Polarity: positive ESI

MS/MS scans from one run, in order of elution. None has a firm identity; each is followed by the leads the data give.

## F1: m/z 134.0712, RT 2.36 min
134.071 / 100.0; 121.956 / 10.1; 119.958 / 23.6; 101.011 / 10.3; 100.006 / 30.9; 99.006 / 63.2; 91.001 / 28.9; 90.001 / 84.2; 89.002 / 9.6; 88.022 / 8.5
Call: Composition C7H8N3+; not identified further. A better scan would help confirm this. Much of the strong signal is not assigned to this ion.

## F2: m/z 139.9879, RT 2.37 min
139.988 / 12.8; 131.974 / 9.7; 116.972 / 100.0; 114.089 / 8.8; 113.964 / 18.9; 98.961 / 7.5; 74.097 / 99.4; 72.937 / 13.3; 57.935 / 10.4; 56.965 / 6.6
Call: Reads as inorganic or metal-containing ion. Estimated probability 0.80.

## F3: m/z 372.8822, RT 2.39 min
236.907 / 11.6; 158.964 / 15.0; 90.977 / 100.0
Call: Reads as inorganic or metal-containing ion. Estimated probability 0.80.

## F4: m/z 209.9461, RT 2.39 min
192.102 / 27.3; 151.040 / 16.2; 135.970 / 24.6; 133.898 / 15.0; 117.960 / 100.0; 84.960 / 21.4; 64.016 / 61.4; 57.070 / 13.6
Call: Reads as inorganic or metal-containing ion. A better scan would help confirm this. Estimated probability 0.78.

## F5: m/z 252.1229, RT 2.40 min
252.123 / 90.7 C13H18NO4+ (precursor); 224.093 / 79.6 C11H14NO4+ loss of C2H4; 202.838 / 7.5; 196.060 / 73.4 C9H10NO4+ loss of C4H8; 184.889 / 100.0; 164.176 / 7.0
Call: Best ion formula, uncertain: C13H18NO4+. Class: Pyridines and derivatives. Estimated probability 0.88.

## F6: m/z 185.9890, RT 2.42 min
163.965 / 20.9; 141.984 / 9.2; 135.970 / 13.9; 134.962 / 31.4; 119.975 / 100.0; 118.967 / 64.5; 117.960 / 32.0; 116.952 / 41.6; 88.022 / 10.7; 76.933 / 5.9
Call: Reads as inorganic or metal-containing ion. Estimated probability 0.80.

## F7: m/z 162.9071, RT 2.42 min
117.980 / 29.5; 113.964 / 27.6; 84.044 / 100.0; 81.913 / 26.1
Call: Reads as inorganic or metal-containing ion. Estimated probability 0.65.

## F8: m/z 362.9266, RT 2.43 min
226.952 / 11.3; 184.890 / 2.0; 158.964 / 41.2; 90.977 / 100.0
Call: Likely salt cluster ion: C5H5O10Na6+. Estimated probability 0.94.

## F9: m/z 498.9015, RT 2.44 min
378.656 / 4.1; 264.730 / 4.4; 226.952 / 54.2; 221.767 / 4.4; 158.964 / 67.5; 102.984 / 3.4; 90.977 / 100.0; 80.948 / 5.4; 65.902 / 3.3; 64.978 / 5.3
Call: Likely salt cluster ion: C7H3O10F6Na6+. Estimated probability 0.96.

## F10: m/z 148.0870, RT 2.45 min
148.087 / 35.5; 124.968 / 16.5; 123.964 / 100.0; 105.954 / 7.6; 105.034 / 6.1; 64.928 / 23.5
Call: Best ion formula, uncertain: C8H10N3+. A better scan would help confirm this. Much of the strong signal is not assigned to this ion.

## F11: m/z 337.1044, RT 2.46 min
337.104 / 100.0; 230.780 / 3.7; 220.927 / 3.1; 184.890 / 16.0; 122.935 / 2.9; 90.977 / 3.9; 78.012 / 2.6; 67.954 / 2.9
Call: Best ion formula, uncertain: C18H18NaO5+. A better scan would help confirm this.

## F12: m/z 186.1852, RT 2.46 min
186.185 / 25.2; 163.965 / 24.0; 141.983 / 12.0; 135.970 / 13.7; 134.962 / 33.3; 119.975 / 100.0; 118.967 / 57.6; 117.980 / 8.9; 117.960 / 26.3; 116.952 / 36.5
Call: Best ion formula, uncertain: C11H24NO+. Much of the strong signal is not assigned to this ion.

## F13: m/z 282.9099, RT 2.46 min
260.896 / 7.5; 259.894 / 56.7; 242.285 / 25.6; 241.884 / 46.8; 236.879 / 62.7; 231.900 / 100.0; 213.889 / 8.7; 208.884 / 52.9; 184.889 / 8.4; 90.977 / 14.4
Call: Reads as inorganic or metal-containing ion. Estimated probability 0.80.

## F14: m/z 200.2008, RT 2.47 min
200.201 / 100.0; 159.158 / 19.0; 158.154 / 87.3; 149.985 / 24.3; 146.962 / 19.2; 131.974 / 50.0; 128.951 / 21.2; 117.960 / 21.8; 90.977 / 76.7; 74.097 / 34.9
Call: Ion C12H26NO+, likely [M+H]+ of C12H25NO; structure open. Much of the strong signal is not assigned to this ion.

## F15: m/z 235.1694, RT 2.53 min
235.169 / 100.0 C15H23O2+ (precursor); 179.107 / 25.3 C11H15O2+ loss of C4H8; 61.951 / 3.2; 57.070 / 21.0 C4H9+
Call: Tentatively 3,5-Ditert-butyl-4-hydroxybenzaldehyde, CC(C)(C)c1cc(C=O)cc(C(C)(C)C)c1O or a related isomer (C15H22O2, [M+H]+). Estimated probability 0.52.
Chance of each structure for C15H22O2 [M+H]+: 3,5-Ditert-butyl-4-hydroxybenzaldehyde, CC(C)(C)c1cc(C=O)cc(C(C)(C)C)c1O (0.48) | 3,5-Di-tert-butylsalicylaldehyde, CC(C)(C)c1cc(C=O)c(O)c(C(C)(C)C)c1 (0.17) | Cc1cc(O)c(C(C)(C)C)cc1C(=O)C(C)C (0.03) | something else (0.32)

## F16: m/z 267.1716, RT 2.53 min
219.821 / 4.0; 184.887 / 3.9; 183.146 / 3.6; 158.964 / 15.1; 155.047 / 4.6 C4H12O4P+; 118.915 / 3.1; 117.055 / 4.0; 98.984 / 100.0 H4O4P+; 90.977 / 79.7; 62.982 / 3.4
Call: Tentatively Tributyl phosphate, CCCCOP(=O)(OCCCC)OCCCC or a related isomer (C12H27O4P, [M+H]+). Class: Organic phosphoric acids and derivatives. A better scan would help confirm this. Estimated probability 0.58.
Chance of each structure for C12H27O4P [M+H]+: Tributyl phosphate, CCCCOP(=O)(OCCCC)OCCCC (0.37) | Triisobutyl phosphate, CC(C)COP(=O)(OCC(C)C)OCC(C)C (0.09) | something else (0.54)

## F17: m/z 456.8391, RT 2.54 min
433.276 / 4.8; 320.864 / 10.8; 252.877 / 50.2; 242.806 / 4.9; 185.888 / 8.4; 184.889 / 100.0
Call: Reads as inorganic or metal-containing ion. Estimated probability 0.80.

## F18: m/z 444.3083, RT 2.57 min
399.252 / 34.7 C18H40O7P+ loss of C2H7N; 299.161 / 73.6 C12H28O6P+; 199.073 / 100.0 C6H16O5P+; 143.011 / 12.2 C2H8O5P+; 101.096 / 40.7 C6H13O+; 98.984 / 5.0 H4O4P+; 90.977 / 6.2; 83.086 / 23.7 C6H11+; 57.070 / 38.5 C4H9+; 55.055 / 15.6 C4H7+
Call: Ion C20H47NO7P+, likely [M+NH4]+ of C20H43O7P; structure open. Class: Organic phosphoric acids and derivatives. Estimated probability 0.88.

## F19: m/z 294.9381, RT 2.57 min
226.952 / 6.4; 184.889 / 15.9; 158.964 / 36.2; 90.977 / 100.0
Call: Reads as inorganic or metal-containing ion. Estimated probability 0.80.

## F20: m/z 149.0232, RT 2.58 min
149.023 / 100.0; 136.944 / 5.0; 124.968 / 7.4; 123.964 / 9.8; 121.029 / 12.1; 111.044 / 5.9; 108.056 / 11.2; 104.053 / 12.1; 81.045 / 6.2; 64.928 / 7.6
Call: Best ion formula, uncertain: C8H5O3+.

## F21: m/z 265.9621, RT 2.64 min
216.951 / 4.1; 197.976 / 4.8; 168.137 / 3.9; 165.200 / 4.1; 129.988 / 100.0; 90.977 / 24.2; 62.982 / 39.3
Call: Reads as inorganic or metal-containing ion. Estimated probability 0.80.

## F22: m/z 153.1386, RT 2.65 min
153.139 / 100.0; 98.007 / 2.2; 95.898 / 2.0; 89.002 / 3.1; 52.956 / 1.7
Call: Best ion formula, uncertain: C9H17N2+.

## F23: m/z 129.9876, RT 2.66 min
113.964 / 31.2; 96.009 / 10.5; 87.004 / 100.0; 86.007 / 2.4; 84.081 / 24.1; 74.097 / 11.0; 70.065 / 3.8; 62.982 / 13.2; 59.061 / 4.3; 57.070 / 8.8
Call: No confident formula. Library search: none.

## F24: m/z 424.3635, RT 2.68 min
407.339 / 17.7 C22H47O6+ loss of NH3; 327.963 / 4.9; 239.149 / 22.7 C10H23O6+; 177.112 / 4.9; 133.086 / 47.1; 107.070 / 4.0; 89.060 / 100.0; 85.101 / 20.7 C6H13+; 71.086 / 24.9 C5H11+; 57.070 / 30.2 C4H9+
Call: Tentatively Laureth-5, CCCCCCCCCCCCOCCOCCOCCOCCOCCO or a related isomer (C22H46O6, [M+NH4]+). Class: Organooxygen compounds. Estimated probability 0.61.
Chance of each structure for C22H46O6 [M+NH4]+: Laureth-5, CCCCCCCCCCCCOCCOCCOCCOCCOCCO (0.61) | CCCCCC(C)CCCCCOCCOCCOCCOCCOCCO (0.07) | CCCCCCCCC(C)CCOCCOCCOCCOCCOCCO (0.06) | CCCCCCC(C)CCCCOCCOCCOCCOCCOCCO (0.03) | something else (0.23)

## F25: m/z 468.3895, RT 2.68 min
451.361 / 8.4 C24H51O7+ loss of NH3; 447.348 / 6.9; 283.174 / 9.7; 177.112 / 9.1; 168.994 / 6.7; 133.086 / 46.8; 89.060 / 100.0; 85.101 / 15.6 C6H13+; 71.086 / 10.2 C5H11+; 57.070 / 12.5 C4H9+
Call: Tentatively Hexaethylene glycol monododecyl ether, CCCCCCCCCCCCOCCOCCOCCOCCOCCOCCO or a related isomer (C24H50O7, [M+NH4]+). Class: Organooxygen compounds. Estimated probability 0.52.
Chance of each structure for C24H50O7 [M+NH4]+: Hexaethylene glycol monododecyl ether, CCCCCCCCCCCCOCCOCCOCCOCCOCCOCCO (0.34) | something else (0.66)

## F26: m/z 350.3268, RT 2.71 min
333.301 / 7.4 C19H41O4+ loss of NH3; 278.057 / 5.4; 244.238 / 5.4; 151.097 / 86.9 C6H15O4+; 133.086 / 10.9; 89.060 / 100.0; 85.101 / 12.0 C6H13+; 79.075 / 5.7; 71.086 / 35.3 C5H11+; 57.070 / 25.1 C4H9+
Call: Tentatively 2-[2-(2-tridecoxyethoxy)ethoxy]ethanol, CCCCCCCCCCCCCOCCOCCOCCO or a related isomer (C19H40O4, [M+NH4]+). Class: Organooxygen compounds. Estimated probability 0.52.
Chance of each structure for C19H40O4 [M+NH4]+: 2-[2-(2-tridecoxyethoxy)ethoxy]ethanol, CCCCCCCCCCCCCOCCOCCOCCO (0.35) | 2-[2-[2-(11-methyldodecoxy)ethoxy]ethoxy]ethanol, CC(C)CCCCCCCCCCOCCOCCOCCO (0.07) | something else (0.58)

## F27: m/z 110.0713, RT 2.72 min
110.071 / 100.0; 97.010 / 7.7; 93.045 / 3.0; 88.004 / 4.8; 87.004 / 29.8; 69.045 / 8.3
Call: Ion C5H8N3+, likely [M+H]+ of C5H7N3; structure open.

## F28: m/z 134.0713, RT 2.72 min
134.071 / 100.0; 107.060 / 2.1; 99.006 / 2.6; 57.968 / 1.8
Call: Ion C7H8N3+, likely [M+H]+ of C7H7N3; structure open.

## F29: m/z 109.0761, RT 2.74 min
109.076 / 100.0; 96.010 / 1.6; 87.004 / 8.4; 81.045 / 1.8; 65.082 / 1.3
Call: Composition C6H9N2+; not identified further. A better scan would help confirm this.

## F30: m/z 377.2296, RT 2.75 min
366.942 / 2.0; 203.232 / 2.3; 156.139 / 85.8; 127.928 / 2.1; 100.076 / 12.4; 57.070 / 100.0 C4H9+
Call: Best ion formula, uncertain: C20H34NaO5+. Another ion of the same compound would help confirm this. Estimated probability 0.52.
